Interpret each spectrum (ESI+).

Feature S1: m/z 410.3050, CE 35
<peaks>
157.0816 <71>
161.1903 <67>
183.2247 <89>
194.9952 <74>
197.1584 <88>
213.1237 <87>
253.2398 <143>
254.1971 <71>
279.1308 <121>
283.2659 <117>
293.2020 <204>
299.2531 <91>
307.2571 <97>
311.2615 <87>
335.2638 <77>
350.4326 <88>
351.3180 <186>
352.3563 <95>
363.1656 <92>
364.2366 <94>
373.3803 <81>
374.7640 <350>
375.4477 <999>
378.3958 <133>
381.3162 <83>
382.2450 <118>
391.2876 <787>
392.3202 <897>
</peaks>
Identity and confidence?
Ion formula probably C27H40NO2+. Much of the strong signal is not assigned to this ion. Eluted at 104.0 min.

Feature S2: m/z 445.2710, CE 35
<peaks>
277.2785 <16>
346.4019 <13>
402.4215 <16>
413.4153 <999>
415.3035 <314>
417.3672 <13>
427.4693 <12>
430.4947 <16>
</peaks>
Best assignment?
Ion formula probably C28H38NaO3+. Another ion of the same compound would help confirm this. Much of the strong signal is not assigned to this ion. Eluted at 104.2 min.

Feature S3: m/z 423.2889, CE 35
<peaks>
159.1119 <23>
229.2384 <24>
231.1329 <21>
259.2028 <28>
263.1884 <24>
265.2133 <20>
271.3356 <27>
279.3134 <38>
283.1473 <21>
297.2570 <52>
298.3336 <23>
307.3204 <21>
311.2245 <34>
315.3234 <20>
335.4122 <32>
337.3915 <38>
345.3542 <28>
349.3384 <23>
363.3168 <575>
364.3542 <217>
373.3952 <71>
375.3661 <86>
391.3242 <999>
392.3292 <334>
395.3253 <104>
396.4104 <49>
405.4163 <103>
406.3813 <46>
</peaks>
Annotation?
Ion formula probably C28H39O3+. A better scan would help confirm this. Much of the strong signal is not assigned to this ion. Eluted at 104.2 min.

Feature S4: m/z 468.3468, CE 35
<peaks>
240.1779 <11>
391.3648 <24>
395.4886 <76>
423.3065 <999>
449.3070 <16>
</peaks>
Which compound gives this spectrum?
Ion formula probably C30H46NO3+. A better scan would help confirm this. Much of the strong signal is not assigned to this ion. Eluted at 104.2 min.

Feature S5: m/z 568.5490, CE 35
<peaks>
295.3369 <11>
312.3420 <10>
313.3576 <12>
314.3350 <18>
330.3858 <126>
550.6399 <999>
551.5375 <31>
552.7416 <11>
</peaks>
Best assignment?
Likely inorganic or metal-containing ion. A better scan would help confirm this. Eluted at 104.4 min.

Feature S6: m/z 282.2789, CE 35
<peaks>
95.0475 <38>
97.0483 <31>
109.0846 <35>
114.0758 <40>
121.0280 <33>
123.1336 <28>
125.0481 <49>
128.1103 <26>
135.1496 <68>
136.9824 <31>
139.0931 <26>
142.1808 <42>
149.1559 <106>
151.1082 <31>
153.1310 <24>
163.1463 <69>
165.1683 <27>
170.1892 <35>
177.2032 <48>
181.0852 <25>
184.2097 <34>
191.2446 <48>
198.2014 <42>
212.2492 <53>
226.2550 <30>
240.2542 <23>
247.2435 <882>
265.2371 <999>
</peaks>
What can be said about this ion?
Ion formula probably C18H36NO+. Much of the strong signal is not assigned to this ion. Eluted at 104.9 min.

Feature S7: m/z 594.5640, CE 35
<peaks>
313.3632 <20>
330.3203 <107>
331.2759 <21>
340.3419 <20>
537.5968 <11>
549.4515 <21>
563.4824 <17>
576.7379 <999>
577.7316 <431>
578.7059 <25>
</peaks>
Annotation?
Likely inorganic or metal-containing ion. Eluted at 104.9 min.

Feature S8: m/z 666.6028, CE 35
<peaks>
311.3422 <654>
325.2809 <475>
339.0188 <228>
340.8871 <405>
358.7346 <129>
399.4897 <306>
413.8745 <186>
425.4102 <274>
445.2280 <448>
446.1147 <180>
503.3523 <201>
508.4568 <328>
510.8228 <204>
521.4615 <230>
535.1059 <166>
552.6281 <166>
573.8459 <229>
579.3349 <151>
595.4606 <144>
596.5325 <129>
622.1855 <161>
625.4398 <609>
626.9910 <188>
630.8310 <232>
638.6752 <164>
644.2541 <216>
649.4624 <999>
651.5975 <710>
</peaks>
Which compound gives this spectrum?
Ion formula probably C41H80NO5+. A better scan would help confirm this. Much of the strong signal is not assigned to this ion. Eluted at 105.1 min.

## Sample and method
Listed for the study as a whole: Petroselinum crispum, blank sample
MS platform: LTQ-FT (Thermo Fisher Scientific)
Sample: tissue: root; treatment: cultivation shelf grown, 15N labeled; cultivar: Paramount; organism: Petroselinum crispum
Data set: LC-MS analysis of parsley
